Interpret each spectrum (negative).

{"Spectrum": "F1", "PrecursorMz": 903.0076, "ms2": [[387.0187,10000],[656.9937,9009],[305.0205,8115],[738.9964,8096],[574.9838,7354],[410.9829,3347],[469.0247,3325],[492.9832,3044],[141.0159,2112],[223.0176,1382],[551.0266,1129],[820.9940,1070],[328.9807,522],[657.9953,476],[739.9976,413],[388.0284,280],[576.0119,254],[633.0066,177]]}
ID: Probably not a sample metabolite as such: salt cluster ion, C21H34O21ClNa9K-. (p = 0.74). Retention time: 315 s.

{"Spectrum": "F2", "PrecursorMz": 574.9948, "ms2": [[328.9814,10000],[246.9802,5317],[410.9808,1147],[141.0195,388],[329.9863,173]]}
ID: Likely inorganic or metal-containing ion. (p = 0.80). Retention time: 317 s.

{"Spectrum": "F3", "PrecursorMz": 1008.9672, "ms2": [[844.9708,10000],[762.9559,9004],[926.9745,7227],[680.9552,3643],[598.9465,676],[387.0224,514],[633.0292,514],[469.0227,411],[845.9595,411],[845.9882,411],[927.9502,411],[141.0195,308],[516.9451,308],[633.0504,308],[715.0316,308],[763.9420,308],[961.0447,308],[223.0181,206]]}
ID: Probably not a sample metabolite as such: salt cluster ion, C22H36O26PNa8K2-. (p = 0.90) The spectrum may be mixed. Retention time: 320 s.

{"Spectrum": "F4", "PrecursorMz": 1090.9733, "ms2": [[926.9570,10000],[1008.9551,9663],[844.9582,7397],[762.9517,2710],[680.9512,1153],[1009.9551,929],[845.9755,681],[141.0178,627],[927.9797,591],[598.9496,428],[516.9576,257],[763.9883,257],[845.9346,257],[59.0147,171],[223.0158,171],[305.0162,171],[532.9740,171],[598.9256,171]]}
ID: Probably not a sample metabolite as such: salt cluster ion, C24H39O28PNa9K2-. This scan alone may not settle the call. (p = 0.88). Retention time: 323 s.

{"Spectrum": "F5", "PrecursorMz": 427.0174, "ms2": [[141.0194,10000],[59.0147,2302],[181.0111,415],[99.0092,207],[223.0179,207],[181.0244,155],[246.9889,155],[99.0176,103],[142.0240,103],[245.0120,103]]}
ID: Probably not a sample metabolite as such: salt cluster ion, C10H16O11Na5-. (p = 0.88). Retention time: 324 s.

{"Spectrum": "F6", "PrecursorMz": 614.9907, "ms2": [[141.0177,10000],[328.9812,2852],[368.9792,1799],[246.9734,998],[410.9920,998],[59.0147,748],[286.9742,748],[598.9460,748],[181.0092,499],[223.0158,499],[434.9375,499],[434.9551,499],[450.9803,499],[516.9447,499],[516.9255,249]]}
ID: Likely inorganic or metal-containing ion. (p = 0.80). Retention time: 325 s.

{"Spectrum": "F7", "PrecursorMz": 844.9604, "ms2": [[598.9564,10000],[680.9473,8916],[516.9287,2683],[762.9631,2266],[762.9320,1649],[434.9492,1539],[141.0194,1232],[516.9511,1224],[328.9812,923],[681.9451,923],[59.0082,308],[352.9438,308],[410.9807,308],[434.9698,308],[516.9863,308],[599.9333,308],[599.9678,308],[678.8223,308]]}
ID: Probably not a sample metabolite as such: salt cluster ion, C18H30O22PNa6K2-. This scan alone may not settle the call. (p = 0.90). Retention time: 325 s.

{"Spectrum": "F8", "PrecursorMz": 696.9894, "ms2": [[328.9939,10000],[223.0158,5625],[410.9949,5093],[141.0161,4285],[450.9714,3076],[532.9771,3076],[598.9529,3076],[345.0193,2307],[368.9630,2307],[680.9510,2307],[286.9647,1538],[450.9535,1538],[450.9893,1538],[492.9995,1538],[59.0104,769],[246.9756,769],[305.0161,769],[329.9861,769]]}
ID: Likely inorganic or metal-containing ion. This scan alone may not settle the call. (p = 0.78). Retention time: 325 s.

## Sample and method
Source: Homo sapiens
Instrument: ABI Sciex 6600 TripleTOF
Preparation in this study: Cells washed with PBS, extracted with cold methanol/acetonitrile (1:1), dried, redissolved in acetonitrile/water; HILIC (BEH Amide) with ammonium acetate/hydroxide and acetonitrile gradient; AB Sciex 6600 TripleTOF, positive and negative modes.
This injection: strain: PLC/PRF/5 (PLC) hepatocellular carcinoma cell line; material: Cultured cells; genotype: wild type; chromatography: HILIC; ACQUITY UPLC BEH Amide (100 x 2.1mm,1.7um)
Dataset: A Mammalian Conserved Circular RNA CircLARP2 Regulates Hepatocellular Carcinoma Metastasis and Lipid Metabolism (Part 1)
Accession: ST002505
